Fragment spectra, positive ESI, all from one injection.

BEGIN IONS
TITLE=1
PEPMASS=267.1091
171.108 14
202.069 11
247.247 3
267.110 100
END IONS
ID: Tentative composition C16H15N2O2+. This scan alone may not settle the call. Retention time: 2.7 min.

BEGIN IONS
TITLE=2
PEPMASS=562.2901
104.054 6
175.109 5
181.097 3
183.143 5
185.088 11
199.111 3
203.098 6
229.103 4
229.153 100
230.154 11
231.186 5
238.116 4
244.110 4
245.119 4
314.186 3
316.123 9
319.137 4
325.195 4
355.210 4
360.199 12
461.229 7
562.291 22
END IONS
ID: C24H44N5O8S+; most likely C24H43N5O8S as [M+H]+. No structure assigned. Estimated probability 0.84. Retention time: 2.8 min.
Fragment ions: 562.291 = precursor | 461.229 = C21H37N2O7S+ | 229.153 = C11H21N2O3+ | 104.054 = C4H10NS+

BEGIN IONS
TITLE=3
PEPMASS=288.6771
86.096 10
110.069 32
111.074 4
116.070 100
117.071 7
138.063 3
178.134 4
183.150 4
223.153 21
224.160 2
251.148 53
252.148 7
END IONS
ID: Small ions: 86.096 C5H12N+. Retention time: 2.8 min.

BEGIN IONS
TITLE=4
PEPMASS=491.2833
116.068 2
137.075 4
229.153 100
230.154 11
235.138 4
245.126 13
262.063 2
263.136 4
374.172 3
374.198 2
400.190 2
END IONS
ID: [M+H]+ of C25H38N4O6; a weak lead is tyrosyl-l-valyl-l-prolyl-l-leucine, CC(C)CC(NC(=O)C1CCCN1C(=O)C(NC(=O)C(N)Cc1ccc(O)cc1)C(C)C)C(=O)O or something close to it. Estimated probability 0.50. Retention time: 2.8 min.
Ranked candidates for C25H38N4O6 [M+H]+: tyrosyl-l-valyl-l-prolyl-l-leucine, CC(C)CC(NC(=O)C1CCCN1C(=O)C(NC(=O)C(N)Cc1ccc(O)cc1)C(C)C)C(=O)O: 0.24 | CCC(C)C(NC(=O)C1CCCN1C(=O)C(NC(=O)C(N)Cc1ccc(O)cc1)C(C)C)C(=O)O (in silico): 0.04 | none of these: 0.72
Fragment ions: 235.138 = C8H19N4O4+ | 229.153 = C11H21N2O3+

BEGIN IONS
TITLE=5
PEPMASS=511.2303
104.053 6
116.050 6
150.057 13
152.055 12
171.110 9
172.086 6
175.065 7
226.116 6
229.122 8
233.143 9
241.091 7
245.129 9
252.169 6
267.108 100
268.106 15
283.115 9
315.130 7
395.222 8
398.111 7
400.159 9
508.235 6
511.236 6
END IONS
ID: Tentative composition C28H32N4NaO4+. This ion alone may not settle the call. Estimated probability 0.89. Retention time: 2.8 min.
Fragment ions: 511.236 = precursor | 400.159 = C22H23N3NaO3+ | 398.111 = C21H17N3NaO4+ | 229.122 = C15H17O2+ | 172.086 = C10H10N3+ | 116.050 = C8H6N+

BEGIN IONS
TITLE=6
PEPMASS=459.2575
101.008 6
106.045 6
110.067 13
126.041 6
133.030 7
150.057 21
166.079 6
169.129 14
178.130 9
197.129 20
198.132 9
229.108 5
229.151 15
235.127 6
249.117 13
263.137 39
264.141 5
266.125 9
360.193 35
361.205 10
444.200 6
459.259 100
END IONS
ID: C24H35N4O5+; most likely C24H34N4O5 as [M+H]+. No structure assigned. Likely class: Polypeptides. This scan alone may not settle the call. Estimated probability 0.91. Retention time: 2.8 min.
Ranked candidates for C24H34N4O5 [M+H]+: CC(C)C(N)C(=O)N1CCCC1C(=O)N1CCCC1C(=O)NC(Cc1ccccc1)C(=O)O (in silico): 0.21 | none of these: 0.79
Fragment ions: 459.259 = precursor | 361.205 = C22H25N4O+ (C2H10O4 lost) | 249.117 = C8H17N4O5+ | 235.127 = C9H19N2O5+ | 197.129 = C10H17N2O2+

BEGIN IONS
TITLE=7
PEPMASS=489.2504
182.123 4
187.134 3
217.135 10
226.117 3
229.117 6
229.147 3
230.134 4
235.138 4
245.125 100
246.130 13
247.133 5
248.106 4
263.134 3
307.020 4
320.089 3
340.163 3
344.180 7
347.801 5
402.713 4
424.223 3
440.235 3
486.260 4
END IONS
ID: The ion is C28H33N4O4+. This scan alone may not settle the call. Estimated probability 0.96. Retention time: 2.8 min.
Fragment ions: 248.106 = C17H14NO+ | 229.117 = C10H17N2O4+ | 217.135 = C13H17N2O+

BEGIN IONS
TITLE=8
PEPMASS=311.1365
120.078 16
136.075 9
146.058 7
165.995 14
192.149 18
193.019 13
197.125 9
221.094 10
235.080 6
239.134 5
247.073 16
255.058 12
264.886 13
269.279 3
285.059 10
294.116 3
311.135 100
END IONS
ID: Tentative composition C18H19N2O3+. This scan alone may not settle the call. Retention time: 2.9 min.

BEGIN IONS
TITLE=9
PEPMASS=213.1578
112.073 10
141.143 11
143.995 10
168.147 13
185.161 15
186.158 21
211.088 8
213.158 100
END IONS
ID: Tentative composition C11H21N2O2+. This scan alone may not settle the call. Retention time: 2.9 min.

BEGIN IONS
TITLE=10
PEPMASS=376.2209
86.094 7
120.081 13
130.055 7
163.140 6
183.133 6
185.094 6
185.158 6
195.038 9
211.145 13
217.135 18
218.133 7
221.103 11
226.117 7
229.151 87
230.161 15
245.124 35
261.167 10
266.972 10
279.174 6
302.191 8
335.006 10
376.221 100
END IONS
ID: Tentative composition C20H30N3O4+. Retention time: 2.9 min.

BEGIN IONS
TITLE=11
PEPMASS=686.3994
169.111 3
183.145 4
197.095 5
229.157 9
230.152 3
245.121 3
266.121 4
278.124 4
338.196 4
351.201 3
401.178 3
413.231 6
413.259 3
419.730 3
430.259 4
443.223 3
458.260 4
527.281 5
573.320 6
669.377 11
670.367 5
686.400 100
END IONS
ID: Tentative composition C33H52N9O7+. This spectrum alone may not be enough to confirm it. Estimated probability 0.69. Retention time: 3.0 min.
Ranked candidates for C33H51N9O7 [M+H]+: CCC(C)C(NC(=O)C1CCCN1C(=O)C(Cc1ccccc1)NC(=O)C1CCCN1C(=O)CNC(=O)C(N)CCCNC(=N)N)C(=O)O: 0.29 | none of these: 0.71
Fragment ions: 686.400 = precursor | 670.367 = C32H48N9O7+ (CH4 lost) | 669.377 = C33H49N8O7+ (NH3 lost) | 527.281 = C28H39N4O6+ | 230.152 = C15H20NO+ | 229.157 = C16H21O+ | 197.095 = C14H13O+

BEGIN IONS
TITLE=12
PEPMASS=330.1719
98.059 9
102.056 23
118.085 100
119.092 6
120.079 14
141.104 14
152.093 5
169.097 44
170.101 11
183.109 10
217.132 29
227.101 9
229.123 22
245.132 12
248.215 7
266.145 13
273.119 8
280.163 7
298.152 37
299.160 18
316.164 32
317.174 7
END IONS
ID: Small ions: 118.085 C5H12NO2+, 102.056 C4H8NO2+. Retention time: 3.0 min.

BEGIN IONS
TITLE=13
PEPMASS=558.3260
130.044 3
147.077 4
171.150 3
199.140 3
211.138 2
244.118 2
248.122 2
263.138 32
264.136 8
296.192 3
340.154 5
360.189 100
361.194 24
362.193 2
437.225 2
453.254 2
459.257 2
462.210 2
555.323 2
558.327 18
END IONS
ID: [M+H]+ of C29H43N5O6; probably CC(C)C(N)C(=O)NC(C(=O)N1CCCC1C(=O)N1CCCC1C(=O)NC(Cc1ccccc1)C(=O)O)C(C)C or a near isomer. Likely class: Polypeptides. Estimated probability 0.75. Retention time: 3.0 min.
Ranked candidates for C29H43N5O6 [M+H]+: CC(C)C(N)C(=O)NC(C(=O)N1CCCC1C(=O)N1CCCC1C(=O)NC(Cc1ccccc1)C(=O)O)C(C)C: 0.75 | none of these: 0.25
Fragment ions: 558.327 = precursor | 340.154 = C20H22NO4+ | 263.138 = C14H19N2O3+ | 147.077 = C5H11N2O3+

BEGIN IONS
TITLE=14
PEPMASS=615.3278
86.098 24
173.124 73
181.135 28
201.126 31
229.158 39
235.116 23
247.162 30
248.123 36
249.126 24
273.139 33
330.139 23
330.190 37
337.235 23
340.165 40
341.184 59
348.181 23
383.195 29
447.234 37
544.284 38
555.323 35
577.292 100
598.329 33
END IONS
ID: Small ions: 86.098 C5H12N+. Possible markers: 86.098 (leucine or isoleucine immonium). Retention time: 3.1 min.

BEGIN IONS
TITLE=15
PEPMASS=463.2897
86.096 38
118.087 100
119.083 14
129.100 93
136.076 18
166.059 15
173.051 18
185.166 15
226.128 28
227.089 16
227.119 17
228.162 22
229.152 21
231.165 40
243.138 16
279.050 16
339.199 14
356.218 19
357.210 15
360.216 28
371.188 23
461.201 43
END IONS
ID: Small ions: 118.087 C5H12NO2+, 86.096 C5H12N+. Possible markers: 86.096 (leucine or isoleucine immonium). Retention time: 3.1 min.

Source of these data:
Organism or sample type: Staphylococcus aureus
MS platform: maXis
Study design: Staphylococcus aureus isolates were obtained from patients with atopic dermatitis, from lesional and nonlesional skin sites. Extracts were analysed by LC-MS/MS to profile the metabolites of the isolates.
Sample metadata: material: bacterial isolate extract; clinical group: atopic dermatitis; extract: ethyl acetate/methanol 50/50, SPE Oasis HLB
Project: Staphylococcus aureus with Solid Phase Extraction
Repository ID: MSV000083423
